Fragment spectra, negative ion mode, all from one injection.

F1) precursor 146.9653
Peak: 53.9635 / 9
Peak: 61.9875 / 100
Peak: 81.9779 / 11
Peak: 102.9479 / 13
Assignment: Reads as inorganic or metal-containing ion. tR 225 s. Collision energy 57.

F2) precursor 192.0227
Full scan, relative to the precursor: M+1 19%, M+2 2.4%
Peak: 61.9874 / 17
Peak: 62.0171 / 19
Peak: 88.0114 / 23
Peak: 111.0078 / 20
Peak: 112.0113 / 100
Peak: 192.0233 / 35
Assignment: Ion formula C6H7O7-; adduct and structure open. The selected precursor is its M+1 isotope peak. tR 227 s. Collision energy 57.

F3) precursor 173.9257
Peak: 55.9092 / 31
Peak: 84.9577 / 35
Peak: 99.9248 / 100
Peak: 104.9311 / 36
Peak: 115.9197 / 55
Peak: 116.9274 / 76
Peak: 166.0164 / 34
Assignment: Reads as metal adduct ion. tR 226 s. Collision energy 57.

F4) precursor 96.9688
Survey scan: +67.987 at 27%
Peak: 78.9581 / 100 [CClO2- loss of H2O]
Peak: 79.9563 / 3
Peak: 96.9686 / 11 [precursor]
Assignment: Best ion formula, uncertain: CH2ClO3-. This scan alone may not settle the call. tR 222 s. Collision energy 57.

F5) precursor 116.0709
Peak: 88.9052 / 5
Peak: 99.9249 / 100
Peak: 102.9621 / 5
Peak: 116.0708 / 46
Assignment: Best ion formula, uncertain: C5H10NO2-. The spectrum may be mixed. tR 223 s. Collision energy 57.

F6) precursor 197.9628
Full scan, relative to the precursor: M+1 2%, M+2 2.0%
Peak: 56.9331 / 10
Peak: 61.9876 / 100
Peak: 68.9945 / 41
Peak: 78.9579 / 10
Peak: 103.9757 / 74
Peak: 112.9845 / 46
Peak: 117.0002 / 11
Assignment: Likely salt cluster ion: C2NO5F3Na-. tR 227 s. Collision energy 57.

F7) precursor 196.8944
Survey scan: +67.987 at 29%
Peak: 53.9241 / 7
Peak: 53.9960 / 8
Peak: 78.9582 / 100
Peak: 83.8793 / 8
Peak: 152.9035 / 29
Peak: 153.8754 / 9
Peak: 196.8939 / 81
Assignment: Reads as inorganic or metal-containing ion. tR 220 s. Collision energy 57.

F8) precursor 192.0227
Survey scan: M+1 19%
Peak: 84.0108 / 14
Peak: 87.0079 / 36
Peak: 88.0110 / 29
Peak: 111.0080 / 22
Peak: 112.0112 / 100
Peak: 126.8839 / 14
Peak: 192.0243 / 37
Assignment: Best ion formula, uncertain: C6H7O7-. The selected precursor is its M+1 isotope peak. tR 223 s. Collision energy 57.

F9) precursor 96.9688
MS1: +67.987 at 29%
Peak: 78.9582 / 100 [CClO2- loss of H2O]
Peak: 96.9687 / 11 [precursor]
Assignment: Best ion formula, uncertain: CH2ClO3-. This scan alone may not settle the call. tR 226 s. Collision energy 57.

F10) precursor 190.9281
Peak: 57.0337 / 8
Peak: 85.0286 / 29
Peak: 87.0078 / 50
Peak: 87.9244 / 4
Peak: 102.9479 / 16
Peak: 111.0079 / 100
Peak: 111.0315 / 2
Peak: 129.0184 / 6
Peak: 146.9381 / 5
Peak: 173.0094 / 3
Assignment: Reads as inorganic or metal-containing ion. This scan alone may not settle the call. The spectrum may be mixed. tR 220 s. Collision energy 57.

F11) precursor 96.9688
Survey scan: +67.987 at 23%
Peak: 78.9581 / 100 [CClO2- loss of H2O]
Peak: 79.9564 / 3
Peak: 96.9687 / 12 [precursor]
Assignment: Best ion formula, uncertain: CH2ClO3-. This scan alone may not settle the call. tR 218 s. Collision energy 57.

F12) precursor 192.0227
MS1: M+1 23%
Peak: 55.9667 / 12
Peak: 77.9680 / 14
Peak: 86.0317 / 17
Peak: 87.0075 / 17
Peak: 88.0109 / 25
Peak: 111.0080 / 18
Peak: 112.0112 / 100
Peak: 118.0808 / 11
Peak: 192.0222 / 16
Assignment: Best ion formula, uncertain: C6H7O7-. The selected precursor is its M+1 isotope peak. tR 218 s. Collision energy 57.

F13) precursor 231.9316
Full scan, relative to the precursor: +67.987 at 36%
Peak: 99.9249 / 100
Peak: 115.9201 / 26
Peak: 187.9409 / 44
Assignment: Reads as inorganic or metal-containing ion. This scan alone may not settle the call. tR 221 s. Collision energy 57.

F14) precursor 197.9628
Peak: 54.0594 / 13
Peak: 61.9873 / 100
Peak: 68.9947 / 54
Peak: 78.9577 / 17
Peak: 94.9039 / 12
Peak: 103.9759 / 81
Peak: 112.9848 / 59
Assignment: Likely salt cluster ion: C2NO5F3Na-. tR 219 s. Collision energy 57.

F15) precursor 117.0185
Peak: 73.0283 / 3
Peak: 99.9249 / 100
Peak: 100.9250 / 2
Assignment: Ion formula C4H5O4-; adduct and structure open. The spectrum may be mixed. tR 222 s. Collision energy 57.

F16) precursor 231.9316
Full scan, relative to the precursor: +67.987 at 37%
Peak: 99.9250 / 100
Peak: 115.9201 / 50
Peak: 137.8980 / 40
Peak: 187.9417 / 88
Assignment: Reads as inorganic or metal-containing ion. tR 226 s. Collision energy 57.

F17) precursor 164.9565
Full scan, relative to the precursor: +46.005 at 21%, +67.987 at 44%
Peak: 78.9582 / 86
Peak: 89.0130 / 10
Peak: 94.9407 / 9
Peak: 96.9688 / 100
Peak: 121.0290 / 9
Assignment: Reads as inorganic or metal-containing ion. tR 221 s. Collision energy 57.

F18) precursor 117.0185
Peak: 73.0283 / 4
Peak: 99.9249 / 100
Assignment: Ion formula C4H5O4-; adduct and structure open. The spectrum may be mixed. tR 227 s. Collision energy 57.

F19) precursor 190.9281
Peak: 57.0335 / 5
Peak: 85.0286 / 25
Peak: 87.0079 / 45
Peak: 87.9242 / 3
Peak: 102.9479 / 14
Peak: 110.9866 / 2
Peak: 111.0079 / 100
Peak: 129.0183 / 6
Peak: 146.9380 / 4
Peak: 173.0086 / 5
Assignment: Reads as inorganic or metal-containing ion. This scan alone may not settle the call. The spectrum may be mixed. tR 224 s. Collision energy 57.

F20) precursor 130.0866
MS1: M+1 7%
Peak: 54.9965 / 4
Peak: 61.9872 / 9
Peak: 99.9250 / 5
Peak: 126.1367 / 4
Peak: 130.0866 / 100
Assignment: Best ion formula, uncertain: C6H12NO2-. tR 218 s. Collision energy 57.

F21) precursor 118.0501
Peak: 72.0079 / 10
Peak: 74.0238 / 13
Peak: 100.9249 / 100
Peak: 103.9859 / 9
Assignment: Ion formula C4H8NO3-; adduct and structure open. The spectrum may be mixed. tR 224 s. Collision energy 57.

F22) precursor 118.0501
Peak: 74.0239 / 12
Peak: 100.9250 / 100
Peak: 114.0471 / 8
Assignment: Best ion formula, uncertain: C4H8NO3-. The spectrum may be mixed. tR 219 s. Collision energy 57.

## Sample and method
Mass spectrometer: Thermo Q Exactive HF hybrid Orbitrap
Preparation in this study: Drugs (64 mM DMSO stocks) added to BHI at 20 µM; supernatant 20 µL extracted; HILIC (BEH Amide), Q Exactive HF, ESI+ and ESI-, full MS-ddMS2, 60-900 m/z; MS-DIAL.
Run type: medium control
Treatment: Loxapinesuccinate
Medium: Brain Heart Infusion
Dose: 20 µM
Material: bacterial growth medium
Data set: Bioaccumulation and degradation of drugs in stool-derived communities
